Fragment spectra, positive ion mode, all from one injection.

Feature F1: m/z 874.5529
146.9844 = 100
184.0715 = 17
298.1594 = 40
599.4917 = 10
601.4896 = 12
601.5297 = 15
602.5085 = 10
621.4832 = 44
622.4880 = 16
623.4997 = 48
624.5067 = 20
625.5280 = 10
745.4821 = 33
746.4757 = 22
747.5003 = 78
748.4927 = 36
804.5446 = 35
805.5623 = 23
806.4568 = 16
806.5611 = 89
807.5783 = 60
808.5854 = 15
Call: Tentative composition C47H82NNaO10P+. Another ion of the same compound would help confirm this. It comes off at 711 s.

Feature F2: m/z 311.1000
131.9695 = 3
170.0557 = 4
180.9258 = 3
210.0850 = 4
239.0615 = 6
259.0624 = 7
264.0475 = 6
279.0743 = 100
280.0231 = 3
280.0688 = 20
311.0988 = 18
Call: Neutral losses: CH4O to 279.0743. Fragment formulas: 279.0743 C14H10F3N2O+, 239.0615 C11H9F2N2O2+. Ion C15H14F3N2O2+, likely [M+H]+ of C15H13F3N2O2; structure open. It comes off at 788 s.
Possible structures for C15H13F3N2O2 [M+H]+ (probability): COC(=O)c1cccnc1Nc1cccc(C(F)(F)F)c1C 0.63 | not listed 0.37

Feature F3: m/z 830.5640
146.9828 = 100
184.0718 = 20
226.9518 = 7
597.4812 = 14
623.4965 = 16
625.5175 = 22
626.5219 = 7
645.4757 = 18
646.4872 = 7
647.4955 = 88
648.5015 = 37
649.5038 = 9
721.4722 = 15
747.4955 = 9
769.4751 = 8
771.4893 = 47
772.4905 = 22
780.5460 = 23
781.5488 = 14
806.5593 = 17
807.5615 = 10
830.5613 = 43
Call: Neutral losses: C3H9N to 771.4893. Tentative composition C46H82NNaO8P+. Likely class: Glycerophospholipids. It comes off at 734 s.

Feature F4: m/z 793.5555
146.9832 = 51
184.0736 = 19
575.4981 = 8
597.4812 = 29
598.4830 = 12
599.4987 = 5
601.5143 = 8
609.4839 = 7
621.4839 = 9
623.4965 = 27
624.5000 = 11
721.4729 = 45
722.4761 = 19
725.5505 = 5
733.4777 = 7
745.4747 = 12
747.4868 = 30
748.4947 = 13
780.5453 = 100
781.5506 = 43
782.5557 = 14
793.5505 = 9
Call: Neutral losses: C2H7N to 748.4947. Tentative composition C45H79NO8P+. What was isolated is the M+1 isotope of that ion. It comes off at 734 s.

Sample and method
Source given for the study: animalia
Mass spectrometer: maXis
Preparation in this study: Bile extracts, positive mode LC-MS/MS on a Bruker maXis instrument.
Method: positive mode LC-MS/MS, maXis
Material: bile
Study: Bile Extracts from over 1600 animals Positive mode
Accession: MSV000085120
